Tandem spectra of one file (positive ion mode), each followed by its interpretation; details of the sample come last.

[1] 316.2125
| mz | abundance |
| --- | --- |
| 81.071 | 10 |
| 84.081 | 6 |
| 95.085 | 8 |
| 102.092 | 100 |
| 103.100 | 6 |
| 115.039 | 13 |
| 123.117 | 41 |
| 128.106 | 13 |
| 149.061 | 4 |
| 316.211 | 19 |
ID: Ion C16H30NO5+, likely [M+H]+ of C16H29NO5; structure open. Likely class: Fatty Acyls. RT = 167 s.
Peak formulas, by exact mass: 84.081: C5H10N+ | 102.092: C5H12NO+ | 115.039: C5H7O3+ | 123.117: C9H15+ | 316.211: C16H30NO5+ precursor
Chance of each structure for C16H29NO5 [M+H]+: COC(=O)CCC(=O)OCCN1C(C)(C)CC(O)CC1(C)C (11%) | CC1(C)CC(OC(=O)CCCC(=O)O)CC(C)(C)N1CCO (in silico) (3%) | COC(=O)CCC(=O)OC1CC(C)(C)N(CCO)C(C)(C)C1 (in silico) (3%) | none of these (83%)

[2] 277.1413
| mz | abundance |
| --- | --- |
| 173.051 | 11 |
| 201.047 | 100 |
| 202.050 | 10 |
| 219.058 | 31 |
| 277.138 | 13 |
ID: The ion is C14H22NaO4+. Another ion of the same compound would help confirm this. Some main peaks are unassigned, so the spectrum may be mixed. RT = 333 s

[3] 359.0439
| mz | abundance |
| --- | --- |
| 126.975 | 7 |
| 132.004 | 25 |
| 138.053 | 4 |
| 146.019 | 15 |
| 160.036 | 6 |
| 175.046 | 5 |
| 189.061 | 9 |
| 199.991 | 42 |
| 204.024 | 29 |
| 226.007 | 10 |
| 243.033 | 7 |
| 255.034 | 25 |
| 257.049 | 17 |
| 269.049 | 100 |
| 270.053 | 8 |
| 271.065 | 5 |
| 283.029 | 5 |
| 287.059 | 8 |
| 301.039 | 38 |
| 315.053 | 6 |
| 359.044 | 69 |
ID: Candidate ion formulas, none certain: C9H12N4NaO10+ 0.09. RT = 14 s

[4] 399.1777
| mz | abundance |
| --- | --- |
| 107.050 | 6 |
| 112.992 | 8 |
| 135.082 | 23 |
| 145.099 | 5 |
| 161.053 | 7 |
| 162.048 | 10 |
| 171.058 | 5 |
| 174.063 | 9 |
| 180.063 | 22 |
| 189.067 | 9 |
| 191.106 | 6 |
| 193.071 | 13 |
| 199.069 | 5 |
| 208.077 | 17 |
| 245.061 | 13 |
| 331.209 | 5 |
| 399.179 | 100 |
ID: The ion is C21H28NaO6+. RT = 287 s

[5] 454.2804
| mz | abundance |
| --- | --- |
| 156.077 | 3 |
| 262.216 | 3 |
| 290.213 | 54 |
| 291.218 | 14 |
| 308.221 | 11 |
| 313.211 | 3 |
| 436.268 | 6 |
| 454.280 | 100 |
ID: Ion C24H40NO7+, likely [M+H]+ of C24H39NO7; structure open. RT = 271 s.
Peak formulas, by exact mass: 290.213: C18H28NO2+ | 454.280: C24H40NO7+ precursor

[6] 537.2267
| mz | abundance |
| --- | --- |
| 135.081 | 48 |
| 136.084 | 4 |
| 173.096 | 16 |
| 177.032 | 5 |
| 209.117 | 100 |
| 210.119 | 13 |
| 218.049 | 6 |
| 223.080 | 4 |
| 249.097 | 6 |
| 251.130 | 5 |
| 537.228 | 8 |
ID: Ion C26H37N2O8S+, likely [M+H]+ of C26H36N2O8S; structure open. RT = 266 s.
Peak formulas, by exact mass: 135.081: C9H11O+ | 173.096: C12H13O+ | 177.032: C5H9N2O3S+ | 209.117: C12H17O3+ | 218.049: C8H12NO4S+ | 249.097: C10H17O7+ | 537.228: C26H37N2O8S+ precursor
Chance of each structure for C26H36N2O8S [M+H]+: CC(C)(c1ccc(OCC(O)CO)cc1)c1ccc(OCC(O)CSCC(N)C(=O)NCC(=O)O)cc1 (in silico) (16%) | none of these (84%)

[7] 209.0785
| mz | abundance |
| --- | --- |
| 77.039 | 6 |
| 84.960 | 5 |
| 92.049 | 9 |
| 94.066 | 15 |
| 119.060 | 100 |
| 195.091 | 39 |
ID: Low-mass fragments fit 119.060 C7H7N2+. RT = 196 s

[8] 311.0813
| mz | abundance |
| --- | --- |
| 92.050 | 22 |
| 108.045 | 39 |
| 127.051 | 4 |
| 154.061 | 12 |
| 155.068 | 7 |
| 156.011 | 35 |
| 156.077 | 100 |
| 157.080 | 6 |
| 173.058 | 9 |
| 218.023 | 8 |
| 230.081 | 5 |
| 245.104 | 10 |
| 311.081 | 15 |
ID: [M+H]+ of C12H14N4O4S, probably Sulfadimethoxine, COc1cc(NS(=O)(=O)c2ccc(N)cc2)nc(OC)n1. RT = 264 s.
Peak formulas, by exact mass: 92.050: C6H6N+ (piece *c1ccc(N)cc1) | 108.045: C6H6NO+ | 127.051: C5H7N2O2+ | 154.061: C6H8N3O2+ (piece *Nc1cc(OC)nc(OC)n1) | 156.011: C6H6NO2S+ (piece *S(=O)(=O)c1ccc(N)cc1) | 156.077: C6H10N3O2+ (piece *Nc1cc(OC)nc(OC)n1) | 218.023: C6H8N3O4S+ (piece *S(=O)(=O)Nc1cc(OC)nc(OC)n1) | 245.104: C12H13N4O2+ loss of H2O2S | 311.081: C12H15N4O4S+ precursor
Chance of each structure for C12H14N4O4S [M+H]+: Sulfadimethoxine, COc1cc(NS(=O)(=O)c2ccc(N)cc2)nc(OC)n1 (79%) | sulphamoprine, COc1cc(OC)nc(NS(=O)(=O)c2ccc(N)cc2)n1 (9%) | Sulfadoxine, COc1ncnc(NS(=O)(=O)c2ccc(N)cc2)c1OC (5%) | none of these (7%)

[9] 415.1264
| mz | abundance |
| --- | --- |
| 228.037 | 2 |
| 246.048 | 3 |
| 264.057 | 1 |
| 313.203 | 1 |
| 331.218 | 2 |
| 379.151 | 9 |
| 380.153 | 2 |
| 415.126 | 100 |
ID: Best ion formula, uncertain: C25H25ClNaS+. A better scan would help confirm this. RT = 268 s.
Peak formulas, by exact mass: 246.048: C15H11NaS+• | 379.151: C25H24NaS+ loss of HCl | 415.126: C25H25ClNaS+ precursor

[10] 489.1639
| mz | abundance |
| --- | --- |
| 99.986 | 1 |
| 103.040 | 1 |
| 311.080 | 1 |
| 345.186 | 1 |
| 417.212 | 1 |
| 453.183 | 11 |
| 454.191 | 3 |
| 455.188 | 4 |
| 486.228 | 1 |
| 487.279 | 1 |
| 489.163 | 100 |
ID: Best ion formula, uncertain: C24H31ClNaO7+. A better scan would help confirm this. RT = 264 s

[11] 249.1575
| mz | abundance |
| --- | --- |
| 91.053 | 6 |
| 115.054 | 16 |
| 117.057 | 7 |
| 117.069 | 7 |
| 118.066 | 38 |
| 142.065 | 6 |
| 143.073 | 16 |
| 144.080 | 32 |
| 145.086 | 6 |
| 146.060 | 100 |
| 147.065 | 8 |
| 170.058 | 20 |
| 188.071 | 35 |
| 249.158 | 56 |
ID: The ion is C12H22N2NaO2+. Another ion of the same compound would help confirm this. Some main peaks are unassigned, so the spectrum may be mixed. RT = 87 s

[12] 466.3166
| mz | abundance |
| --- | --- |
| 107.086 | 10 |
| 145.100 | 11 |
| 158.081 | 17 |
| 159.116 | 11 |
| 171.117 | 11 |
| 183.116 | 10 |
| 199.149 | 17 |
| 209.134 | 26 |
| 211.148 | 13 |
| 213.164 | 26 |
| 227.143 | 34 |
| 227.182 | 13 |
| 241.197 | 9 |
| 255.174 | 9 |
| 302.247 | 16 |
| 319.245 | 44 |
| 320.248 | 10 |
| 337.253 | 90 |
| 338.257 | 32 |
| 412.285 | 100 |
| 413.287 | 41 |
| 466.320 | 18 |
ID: [M+H]+ of C26H43NO6, probably glycocholic acid, CC(CCC(=O)NCC(=O)O)C1CCC2C3C(O)CC4CC(O)CCC4(C)C3CC(O)C12C. RT = 316 s.
Peak formulas, by exact mass: 107.086: C8H11+ | 158.081: C7H12NO3+ (piece *C(C)CCC(=O)NCC(=O)O) | 171.117: C13H15+ | 199.149: C15H19+ | 209.134: C16H17+ | 211.148: C16H19+ | 213.164: C16H21+ | 227.143: C16H19O+ | 337.253: C24H33O+ | 412.285: C26H38NO3+ loss of 3 H2O | 466.320: C26H44NO6+ precursor
Chance of each structure for C26H43NO6 [M+H]+: glycocholic acid, CC(CCC(=O)NCC(=O)O)C1CCC2C3C(O)CC4CC(O)CCC4(C)C3CC(O)C12C (88%) | none of these (12%)

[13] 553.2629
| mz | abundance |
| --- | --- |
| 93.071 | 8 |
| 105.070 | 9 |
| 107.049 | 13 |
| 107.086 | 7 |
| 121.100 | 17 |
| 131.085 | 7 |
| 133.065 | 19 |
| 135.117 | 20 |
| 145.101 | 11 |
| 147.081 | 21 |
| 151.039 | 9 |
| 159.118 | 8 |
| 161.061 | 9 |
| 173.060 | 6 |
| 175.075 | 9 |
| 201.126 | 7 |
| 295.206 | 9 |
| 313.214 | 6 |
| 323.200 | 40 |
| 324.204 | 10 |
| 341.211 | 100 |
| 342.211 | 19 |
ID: Best ion formula, uncertain: C28H41O11+. Another ion of the same compound would help confirm this. RT = 322 s.
Peak formulas, by exact mass: 105.070: C8H9+ | 107.049: C7H7O+ | 107.086: C8H11+ | 131.085: C10H11+ | 133.065: C9H9O+ | 135.117: C10H15+ | 145.101: C11H13+ | 147.081: C10H11O+ | 151.039: C8H7O3+ | 159.118: C12H15+ | 161.061: C10H9O2+ | 173.060: C11H9O2+ | 175.075: C11H11O2+ | 295.206: C21H27O+ | 323.200: C22H27O2+ | 341.211: C22H29O3+

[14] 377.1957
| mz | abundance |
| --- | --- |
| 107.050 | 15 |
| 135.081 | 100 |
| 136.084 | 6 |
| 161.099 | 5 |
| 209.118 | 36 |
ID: [M+H]+ of C21H28O6, probably Bisphenol A bis(2,3-dihydroxypropyl) ether, CC(C)(c1ccc(OCC(O)CO)cc1)c1ccc(OCC(O)CO)cc1. RT = 287 s.
Peak formulas, by exact mass: 107.050: C7H7O+ | 135.081: C9H11O+ | 209.118: C12H17O3+ (piece *C(C)(C)c1ccc(OCC(O)CO)cc1)
Chance of each structure for C21H28O6 [M+H]+: Bisphenol A bis(2,3-dihydroxypropyl) ether, CC(C)(c1ccc(OCC(O)CO)cc1)c1ccc(OCC(O)CO)cc1 (85%) | none of these (15%)

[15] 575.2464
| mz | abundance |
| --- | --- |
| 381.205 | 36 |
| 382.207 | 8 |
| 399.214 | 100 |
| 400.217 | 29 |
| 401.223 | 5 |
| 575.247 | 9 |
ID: Ion C28H40NaO11+, likely [M+Na]+ of C28H40O11; structure open. RT = 323 s.
Peak formulas, by exact mass: 399.214: C22H32NaO5+ | 575.247: C28H40NaO11+ precursor

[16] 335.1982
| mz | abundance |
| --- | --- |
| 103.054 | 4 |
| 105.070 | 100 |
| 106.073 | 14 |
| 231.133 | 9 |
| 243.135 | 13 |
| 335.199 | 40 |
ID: Ion C19H23N6+, likely [M+H]+ of C19H22N6; structure open. A better scan would help confirm this. RT = 325 s.
Peak formulas, by exact mass: 103.054: C8H7+ | 105.070: C8H9+ | 243.135: C12H15N6+ loss of C7H8 | 335.199: C19H23N6+ precursor

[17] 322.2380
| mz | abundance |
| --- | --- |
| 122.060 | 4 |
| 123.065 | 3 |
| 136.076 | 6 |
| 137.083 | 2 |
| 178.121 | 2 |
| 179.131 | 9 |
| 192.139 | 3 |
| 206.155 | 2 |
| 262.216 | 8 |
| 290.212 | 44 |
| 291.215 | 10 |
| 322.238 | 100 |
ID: [M+H]+ of C19H31NO3; a weak lead is methyl 12-(5-hydroxy-6-methyl-2-pyridinyl)dodecanoate, COC(=O)CCCCCCCCCCCc1ccc(O)c(C)n1 or something close to it. RT = 318 s.
Peak formulas, by exact mass: 122.060: C7H8NO+ | 136.076: C8H10NO+ | 179.131: C11H17NO+• | 192.139: C12H18NO+ | 206.155: C13H20NO+ | 262.216: C17H28NO+ loss of C2H4O2 | 290.212: C18H28NO2+ loss of CH4O | 322.238: C19H32NO3+ precursor
Chance of each structure for C19H31NO3 [M+H]+: methyl 12-(5-hydroxy-6-methyl-2-pyridinyl)dodecanoate, COC(=O)CCCCCCCCCCCc1ccc(O)c(C)n1 (27%) | none of these (73%)

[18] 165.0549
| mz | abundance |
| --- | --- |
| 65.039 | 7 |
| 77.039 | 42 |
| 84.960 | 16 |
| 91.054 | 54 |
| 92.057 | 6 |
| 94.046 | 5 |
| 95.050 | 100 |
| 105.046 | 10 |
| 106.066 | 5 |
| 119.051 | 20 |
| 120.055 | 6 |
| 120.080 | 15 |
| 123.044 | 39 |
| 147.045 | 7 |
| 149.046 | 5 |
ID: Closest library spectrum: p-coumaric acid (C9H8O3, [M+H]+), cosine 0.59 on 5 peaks; too weak to name it. Candidate ion formulas, none certain: C9H9O3+ 0.97. Under C9H9O3+: assigned ions: 123.044 C7H7O2+, 95.050 C6H7O+, 91.054 C7H7+, 77.039 C6H5+, 65.039 C5H5+. Precursor loses C2H2O to 123.044, C2H2O3 to 91.054. RT = 21 s

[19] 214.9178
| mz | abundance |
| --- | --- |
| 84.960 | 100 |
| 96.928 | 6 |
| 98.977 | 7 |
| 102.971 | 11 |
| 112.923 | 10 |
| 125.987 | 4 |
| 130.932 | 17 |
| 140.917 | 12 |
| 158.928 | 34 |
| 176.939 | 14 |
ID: Reads as inorganic or metal-containing ion. RT = 13 s

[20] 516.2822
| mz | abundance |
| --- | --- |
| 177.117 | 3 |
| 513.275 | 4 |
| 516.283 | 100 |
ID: Best ion formula, uncertain: C22H46NO10S+. A better scan would help confirm this. RT = 266 s

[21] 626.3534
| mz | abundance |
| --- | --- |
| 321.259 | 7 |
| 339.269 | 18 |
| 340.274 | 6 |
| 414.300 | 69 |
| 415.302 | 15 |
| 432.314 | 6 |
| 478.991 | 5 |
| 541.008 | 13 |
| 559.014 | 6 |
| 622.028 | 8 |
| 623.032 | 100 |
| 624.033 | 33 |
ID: Ion C32H52NO11+, likely [M+H]+ of C32H51NO11; structure open. Some main peaks are unassigned, so the spectrum may be mixed. RT = 320 s

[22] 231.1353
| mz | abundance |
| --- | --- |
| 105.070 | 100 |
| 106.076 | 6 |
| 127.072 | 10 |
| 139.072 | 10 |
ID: Tentatively 2-N-[(2-methylphenyl)methyl]-1,3,5-triazine-2,4,6-triamine, Cc1ccccc1CNc1nc(N)nc(N)n1 (C11H14N6, [M+H]+). RT = 215 s.
Chance of each structure for C11H14N6 [M+H]+: 2-N-[(2-methylphenyl)methyl]-1,3,5-triazine-2,4,6-triamine, Cc1ccccc1CNc1nc(N)nc(N)n1 (50%) | 2-N-[(4-methylphenyl)methyl]-1,3,5-triazine-2,4,6-triamine, Cc1ccc(CNc2nc(N)nc(N)n2)cc1 (4%) | none of these (46%)

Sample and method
Organism or sample type: Homo sapiens
Instrument: maXis
Preparation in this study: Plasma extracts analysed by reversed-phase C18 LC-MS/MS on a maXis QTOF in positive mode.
Material: blood plasma
Method: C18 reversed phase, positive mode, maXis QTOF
Study: ONR - Human-Plasma - QTOF
